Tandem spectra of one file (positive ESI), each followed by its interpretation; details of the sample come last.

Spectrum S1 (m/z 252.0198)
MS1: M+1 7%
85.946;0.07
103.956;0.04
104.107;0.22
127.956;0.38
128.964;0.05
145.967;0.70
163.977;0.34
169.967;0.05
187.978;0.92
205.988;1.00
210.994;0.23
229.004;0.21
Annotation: Reads as inorganic or metal-containing ion. tR 461 s. CE 35.

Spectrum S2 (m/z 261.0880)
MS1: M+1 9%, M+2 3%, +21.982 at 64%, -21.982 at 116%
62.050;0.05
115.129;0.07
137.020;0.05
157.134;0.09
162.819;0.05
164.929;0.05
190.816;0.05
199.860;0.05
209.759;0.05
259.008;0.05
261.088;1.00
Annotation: The ion is C8H18N2NaO4S+. A better scan would help confirm this. tR 461 s. CE 35.

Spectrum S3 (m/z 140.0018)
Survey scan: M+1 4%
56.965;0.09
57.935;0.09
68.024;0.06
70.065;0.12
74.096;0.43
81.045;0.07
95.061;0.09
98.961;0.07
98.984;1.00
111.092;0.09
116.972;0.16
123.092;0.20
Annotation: Reads as inorganic or metal-containing ion. tR 462 s. CE 35.

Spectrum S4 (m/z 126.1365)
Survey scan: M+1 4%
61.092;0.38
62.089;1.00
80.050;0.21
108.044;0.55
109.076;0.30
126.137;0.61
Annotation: Unassigned. tR 463 s. CE 35.

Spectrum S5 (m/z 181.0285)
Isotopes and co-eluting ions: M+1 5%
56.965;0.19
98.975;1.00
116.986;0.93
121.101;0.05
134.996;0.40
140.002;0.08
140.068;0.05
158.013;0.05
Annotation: Reads as inorganic or metal-containing ion. tR 463 s. CE 35.

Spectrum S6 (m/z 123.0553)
53.039;0.05 "C4H5+ (loss of C2H2N2O)"
61.017;0.02
67.054;0.03 "C5H7+ (loss of CN2O)"
67.955;0.02
78.034;0.04 "C5H4N+ (loss of CH3NO)"
79.054;0.02
80.049;0.42 "C5H6N+ (loss of HNCO)"
81.070;0.06
95.085;0.05
96.044;0.16 "C5H6NO+ (loss of HCN)"
106.073;0.07
120.858;0.02
123.055;1.00 "precursor"
Annotation: Likely Nicotinamide, NC(=O)c1cccnc1 or a close isomer (C6H6N2O, [M+H]+). Class: Pyridines and derivatives. The spectrum may be mixed. tR 463 s. CE 35.
Ranked candidates for C6H6N2O [M+H]+: Nicotinamide, NC(=O)c1cccnc1 (0.46); none of these (0.54)

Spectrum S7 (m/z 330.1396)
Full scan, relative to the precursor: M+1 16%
61.028;0.48 "C2H5O2+"
69.034;0.23 "C4H5O+"
73.028;0.47 "C3H5O2+"
85.028;0.67 "C4H5O2+"
91.039;0.54 "C3H7O3+"
97.028;1.00 "C5H5O2+"
98.984;0.17
103.039;0.11 "C4H7O3+"
115.039;0.46 "C5H7O3+"
127.039;0.36 "C6H7O3+"
133.050;0.13 "C5H9O4+"
141.149;0.10
145.050;0.73 "C6H9O4+"
163.060;0.59 "C6H11O5+"
174.155;0.10
241.071;0.28 "C11H13O6+ (loss of H11NO4)"
281.292;0.10
286.281;0.12
308.721;0.10
Annotation: [M+NH4]+ of C11H20O10; a weak lead is Glcp-(1<->1)-Xylp, OCC1OC(OC2OCC(O)C(O)C2O)C(O)C(O)C1O or something close to it. Class: Organooxygen compounds. tR 465 s. CE 35.
Ranked candidates for C11H20O10 [M+NH4]+: Vicianose, OC1COC(OCC2OC(O)C(O)C(O)C2O)C(O)C1O (0.14); Glcp-(1<->1)-Xylp, OCC1OC(OC2OCC(O)C(O)C2O)C(O)C(O)C1O (0.07); Galactose-beta-1,4-xylose, OCC1OC(OC2COC(O)C(O)C2O)C(O)C(O)C1O (0.07); sambubiose, OCC1OC(O)C(OC2OCC(O)C(O)C2O)C(O)C1O (0.04); beta-Gal-(1->3)-Ara, OCC1OC(OC2C(O)COC(O)C2O)C(O)C(O)C1O (0.04); none of these (0.64)

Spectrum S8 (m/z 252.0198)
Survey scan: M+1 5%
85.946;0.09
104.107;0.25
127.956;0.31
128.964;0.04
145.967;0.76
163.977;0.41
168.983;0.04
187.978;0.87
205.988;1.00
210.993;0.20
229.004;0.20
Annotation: Reads as inorganic or metal-containing ion. tR 465 s. CE 35.

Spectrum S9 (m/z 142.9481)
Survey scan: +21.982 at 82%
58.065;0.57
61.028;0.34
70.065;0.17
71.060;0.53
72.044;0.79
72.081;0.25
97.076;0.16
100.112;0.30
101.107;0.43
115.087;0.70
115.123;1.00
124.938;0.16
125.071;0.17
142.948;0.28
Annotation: Neutral losses: H2O to 124.938. tR 466 s. CE 35.

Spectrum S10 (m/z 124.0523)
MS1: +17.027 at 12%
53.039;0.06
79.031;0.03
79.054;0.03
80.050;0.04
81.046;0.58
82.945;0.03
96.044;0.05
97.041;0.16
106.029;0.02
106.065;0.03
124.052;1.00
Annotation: Tentative formulas, best first: C3H11NO2P+, score 0.08. Neutral losses: HCN to 97.041, HNCO to 81.046. Low-mass fragments fit 96.044 C5H6NO+, 80.050 C5H6N+, 53.039 C4H5+. tR 466 s. CE 35.

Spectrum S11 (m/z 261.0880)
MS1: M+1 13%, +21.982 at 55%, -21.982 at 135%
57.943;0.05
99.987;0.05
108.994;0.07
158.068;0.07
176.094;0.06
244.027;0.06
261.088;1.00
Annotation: The ion is C8H18N2NaO4S+. Another ion of the same compound would help confirm this. tR 466 s. CE 35.

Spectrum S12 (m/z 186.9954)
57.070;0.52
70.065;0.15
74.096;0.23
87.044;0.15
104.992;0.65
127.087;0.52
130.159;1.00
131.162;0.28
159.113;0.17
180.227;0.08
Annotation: Unknown. The spectrum may be mixed. tR 466 s. CE 35.

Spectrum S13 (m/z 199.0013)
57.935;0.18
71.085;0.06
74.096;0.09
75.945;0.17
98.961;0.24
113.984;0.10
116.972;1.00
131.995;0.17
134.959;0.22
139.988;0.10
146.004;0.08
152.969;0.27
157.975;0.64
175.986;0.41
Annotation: Reads as inorganic or metal-containing ion. tR 467 s. CE 35.

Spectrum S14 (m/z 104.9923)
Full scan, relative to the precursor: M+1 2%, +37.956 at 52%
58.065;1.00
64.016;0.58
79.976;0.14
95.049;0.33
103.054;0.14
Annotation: No confident match or formula. tR 467 s. CE 35.

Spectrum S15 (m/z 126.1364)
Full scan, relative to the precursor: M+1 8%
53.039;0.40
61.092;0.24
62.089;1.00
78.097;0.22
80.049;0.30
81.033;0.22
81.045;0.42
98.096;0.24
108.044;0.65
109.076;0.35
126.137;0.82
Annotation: Not annotated. tR 468 s. CE 35.

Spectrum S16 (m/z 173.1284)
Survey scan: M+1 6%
50.056;0.07
51.026;0.07
70.065;0.19 "C4H8N+"
84.080;0.07 "C5H10N+ (loss of C3H7NO2)"
87.044;0.66 "C4H7O2+ (loss of C4H10N2)"
88.076;0.20 "C4H10NO+ (loss of C4H7NO)"
112.076;0.32 "C6H10NO+ (loss of C2H7NO)"
113.107;0.41 "C6H13N2+ (loss of C2H4O2)"
127.087;0.09 "C6H11N2O+ (loss of C2H6O)"
130.086;0.48 "C6H12NO2+ (loss of C2H5N)"
131.118;0.50 "C6H15N2O+ (loss of C2H2O)"
155.083;0.08
173.129;1.00 "precursor"
Annotation: [M+H]+ of C8H16N2O2; a weak lead is 1-[4-(2-hydroxyethyl)piperazin-1-yl]ethanone, CC(=O)N1CCN(CCO)CC1 or something close to it. tR 468 s. CE 35.
Ranked candidates for C8H16N2O2 [M+H]+: 1-[4-(2-hydroxyethyl)piperazin-1-yl]ethanone, CC(=O)N1CCN(CCO)CC1 (0.40); 2-piperazin-1-ylethyl acetate, CC(=O)OCCN1CCNCC1 (0.11); none of these (0.49)

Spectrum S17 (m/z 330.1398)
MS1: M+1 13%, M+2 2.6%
61.028;0.36 "C2H5O2+"
69.033;0.21 "C4H5O+"
71.013;0.05 "C3H3O2+"
73.028;0.62 "C3H5O2+"
85.028;0.81 "C4H5O2+"
91.039;0.73 "C3H7O3+"
97.028;1.00 "C5H5O2+"
98.984;0.11
103.039;0.06 "C4H7O3+"
109.029;0.06 "C6H5O2+"
115.039;0.39 "C5H7O3+"
127.039;0.50 "C6H7O3+"
133.050;0.37 "C5H9O4+"
145.050;0.62 "C6H9O4+"
163.060;0.75 "C6H11O5+"
183.852;0.05
193.050;0.06
223.061;0.13
241.071;0.28 "C11H13O6+ (loss of H11NO4)"
259.082;0.16 "C11H15O7+ (loss of H9NO3)"
277.092;0.05 "C11H17O8+ (loss of 2 H2O + NH3)"
295.103;0.10 "C11H19O9+ (loss of H2O + NH3)"
Annotation: [M+NH4]+ of C11H20O10; a weak lead is Glcp-(1<->1)-Xylp, OCC1OC(OC2OCC(O)C(O)C2O)C(O)C(O)C1O or something close to it. Class: Organooxygen compounds. tR 470 s. CE 35.
Ranked candidates for C11H20O10 [M+NH4]+: Vicianose, OC1COC(OCC2OC(O)C(O)C(O)C2O)C(O)C1O (0.14); Glcp-(1<->1)-Xylp, OCC1OC(OC2OCC(O)C(O)C2O)C(O)C(O)C1O (0.07); Galactose-beta-1,4-xylose, OCC1OC(OC2COC(O)C(O)C2O)C(O)C(O)C1O (0.07); sambubiose, OCC1OC(O)C(OC2OCC(O)C(O)C2O)C(O)C1O (0.04); beta-Gal-(1->3)-Ara, OCC1OC(OC2C(O)COC(O)C2O)C(O)C(O)C1O (0.04); none of these (0.64)

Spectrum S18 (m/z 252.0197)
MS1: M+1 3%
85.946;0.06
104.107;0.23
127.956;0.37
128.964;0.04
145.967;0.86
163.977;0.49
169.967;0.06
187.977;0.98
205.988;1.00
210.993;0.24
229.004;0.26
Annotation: Reads as inorganic or metal-containing ion. tR 470 s. CE 35.

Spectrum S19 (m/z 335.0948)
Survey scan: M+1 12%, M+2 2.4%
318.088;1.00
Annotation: The ion is C11H20NaO10+. Another ion of the same compound would help confirm this. Some main peaks are unassigned, so the spectrum may be mixed. tR 470 s. CE 35.

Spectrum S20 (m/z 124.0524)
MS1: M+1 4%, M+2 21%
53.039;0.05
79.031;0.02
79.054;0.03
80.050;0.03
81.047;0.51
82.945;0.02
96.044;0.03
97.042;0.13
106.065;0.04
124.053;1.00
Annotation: Neutral losses: HCN to 97.042, HNCO to 81.047. Low-mass fragments fit 96.044 C5H6NO+, 80.050 C5H6N+, 79.054 C6H7+, 53.039 C4H5+. tR 470 s. CE 35.

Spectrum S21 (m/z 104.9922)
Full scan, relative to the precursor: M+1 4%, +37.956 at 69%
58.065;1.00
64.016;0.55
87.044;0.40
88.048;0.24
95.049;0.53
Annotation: No annotation. tR 471 s. CE 35.

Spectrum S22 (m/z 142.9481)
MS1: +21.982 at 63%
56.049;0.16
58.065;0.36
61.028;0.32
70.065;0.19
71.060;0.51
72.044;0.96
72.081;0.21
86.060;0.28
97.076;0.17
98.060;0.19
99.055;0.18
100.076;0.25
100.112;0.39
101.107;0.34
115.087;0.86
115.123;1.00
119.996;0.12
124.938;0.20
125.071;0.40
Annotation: Neutral losses: H2O to 124.938. tR 471 s. CE 35.

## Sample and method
Species: Homo sapiens
Mass spectrometer: Thermo Orbitrap Fusion Lumos Tribrid
Material: pre-infusion CD19 CAR-T cells
Method: HILIC positive mode
Clinical group: leukemia
Run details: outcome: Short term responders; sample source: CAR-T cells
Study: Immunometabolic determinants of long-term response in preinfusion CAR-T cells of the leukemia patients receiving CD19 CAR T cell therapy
